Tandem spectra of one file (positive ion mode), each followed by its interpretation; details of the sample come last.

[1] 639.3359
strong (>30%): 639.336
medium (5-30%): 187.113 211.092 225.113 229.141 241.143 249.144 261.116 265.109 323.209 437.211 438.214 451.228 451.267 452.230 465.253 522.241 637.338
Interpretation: Tentative composition C31H52NaO12+. Another ion of the same compound would help confirm this. RT 316 s.

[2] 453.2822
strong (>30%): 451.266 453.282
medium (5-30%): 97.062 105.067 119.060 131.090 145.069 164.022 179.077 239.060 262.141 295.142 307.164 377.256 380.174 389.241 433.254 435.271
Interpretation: Neutral losses: H2O to 435.271. Low-mass fragments fit 119.060 C7H7N2+. Candidate ion formulas, none certain: C21H37N6O5+ (74% of fragment height). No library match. RT 223 s.

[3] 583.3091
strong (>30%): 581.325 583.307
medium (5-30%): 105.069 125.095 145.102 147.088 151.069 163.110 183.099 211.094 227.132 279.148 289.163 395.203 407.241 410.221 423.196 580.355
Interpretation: Tentative composition C28H48NaO11+. Another ion of the same compound would help confirm this. RT 294 s.

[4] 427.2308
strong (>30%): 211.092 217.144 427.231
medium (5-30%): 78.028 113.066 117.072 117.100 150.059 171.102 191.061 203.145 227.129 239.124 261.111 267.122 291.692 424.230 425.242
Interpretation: Tentative composition C20H36NaO8+. Another ion of the same compound would help confirm this. Much of the strong signal is not assigned to this ion. RT 253 s.

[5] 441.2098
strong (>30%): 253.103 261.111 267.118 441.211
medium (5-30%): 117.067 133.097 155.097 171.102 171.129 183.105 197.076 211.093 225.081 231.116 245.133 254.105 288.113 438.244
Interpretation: Tentative composition C20H34NaO9+. Another ion of the same compound would help confirm this. RT 251 s.

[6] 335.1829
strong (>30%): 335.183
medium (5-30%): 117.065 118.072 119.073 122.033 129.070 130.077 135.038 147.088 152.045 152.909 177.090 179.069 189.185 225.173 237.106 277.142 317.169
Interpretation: Tentative composition C15H31N2O2S2+. This spectrum alone may not be enough to confirm it. RT 237 s.

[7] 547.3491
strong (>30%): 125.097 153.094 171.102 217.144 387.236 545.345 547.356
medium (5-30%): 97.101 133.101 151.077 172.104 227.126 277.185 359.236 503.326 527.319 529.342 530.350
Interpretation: Low-mass fragments fit 171.102 C9H15O3+, 133.101 C10H13+, 125.097 C8H13O+, 97.101 C7H13+. No formula scored well. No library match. RT 296 s.

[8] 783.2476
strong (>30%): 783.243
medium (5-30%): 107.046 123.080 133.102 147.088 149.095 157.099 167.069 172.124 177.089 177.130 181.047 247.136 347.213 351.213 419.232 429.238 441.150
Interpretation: Likely formula C37H44O17 ([M+Na]+, ion C37H44NaO17+). Another ion of the same compound would help confirm this. RT 227 s.
Peak formulas, by exact mass: 783.243 = C37H44NaO17+ (precursor); 441.150 = C22H26NaO8+; 429.238 = C27H34NaO3+; 419.232 = C29H32NaO+; 351.213 = C18H32NaO5+; 181.047 = C7H10NaO4+; 177.089 = C9H14NaO2+; 172.124 = C13H16+•; 167.069 = C9H11O3+; 149.095 = C10H13O+; 133.102 = C10H13+; 123.080 = C8H11O+; 107.046 = C5H8NaO+

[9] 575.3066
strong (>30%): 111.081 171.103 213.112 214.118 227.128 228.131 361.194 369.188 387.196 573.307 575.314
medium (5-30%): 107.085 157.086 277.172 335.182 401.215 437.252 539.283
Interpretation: Tentative composition C28H47O12+. This scan alone may not settle the call. RT 289 s.

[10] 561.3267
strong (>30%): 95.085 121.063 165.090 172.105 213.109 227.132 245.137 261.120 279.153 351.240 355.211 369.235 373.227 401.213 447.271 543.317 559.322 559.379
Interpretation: Neutral losses: H2O to 543.317. Low-mass fragments fit 95.085 C7H11+. No formula scored well. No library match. RT 294 s.

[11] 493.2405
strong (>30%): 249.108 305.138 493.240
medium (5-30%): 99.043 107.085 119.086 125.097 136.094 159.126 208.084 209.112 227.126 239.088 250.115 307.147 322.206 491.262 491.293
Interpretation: Low-mass fragments fit 125.097 C8H13O+, 119.086 C9H11+, 107.085 C8H11+. No formula scored well. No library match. RT 280 s.

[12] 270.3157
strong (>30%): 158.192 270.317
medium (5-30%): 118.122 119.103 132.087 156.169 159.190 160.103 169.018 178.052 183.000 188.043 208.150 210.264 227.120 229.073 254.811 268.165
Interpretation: Composition C18H40N+; not identified further. RT 315 s.

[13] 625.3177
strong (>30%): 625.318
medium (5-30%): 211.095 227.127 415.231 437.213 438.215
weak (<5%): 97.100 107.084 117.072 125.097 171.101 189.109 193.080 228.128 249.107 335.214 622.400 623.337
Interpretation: Tentative composition C30H50NaO12+. RT 305 s.
Peak formulas, by exact mass: 625.318 = C30H50NaO12+ (precursor); 437.213 = C21H34NaO8+; 171.101 = C9H15O3+; 125.097 = C8H13O+; 97.100 = C7H13+

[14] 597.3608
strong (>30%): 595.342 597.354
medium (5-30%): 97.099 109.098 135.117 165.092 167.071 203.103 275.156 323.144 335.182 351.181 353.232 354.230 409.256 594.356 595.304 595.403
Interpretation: Low-mass fragments fit 165.092 C10H13O2+, 135.117 C10H15+. No formula scored well. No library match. RT 286 s.

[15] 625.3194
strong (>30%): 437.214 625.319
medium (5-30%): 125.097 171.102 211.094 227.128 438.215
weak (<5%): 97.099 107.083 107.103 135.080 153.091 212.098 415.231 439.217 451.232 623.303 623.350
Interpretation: Tentative composition C30H50NaO12+. RT 307 s.
Peak formulas, by exact mass: 625.319 = C30H50NaO12+ (precursor); 437.214 = C21H34NaO8+; 227.128 = C12H19O4+; 211.094 = C9H16NaO4+; 171.102 = C9H15O3+; 153.091 = C9H13O2+; 135.080 = C9H11O+; 125.097 = C8H13O+

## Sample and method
Source given for the study: Homo sapiens
MS platform: maXis
Preparation in this study: Swabs of laptop surface extracted and analysed by LC-MS/MS on a Bruker maXis instrument.
Study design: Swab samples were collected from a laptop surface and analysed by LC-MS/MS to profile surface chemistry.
Material: laptop surface swab
Setting: laptop surface
Dataset: laptop v3
Repository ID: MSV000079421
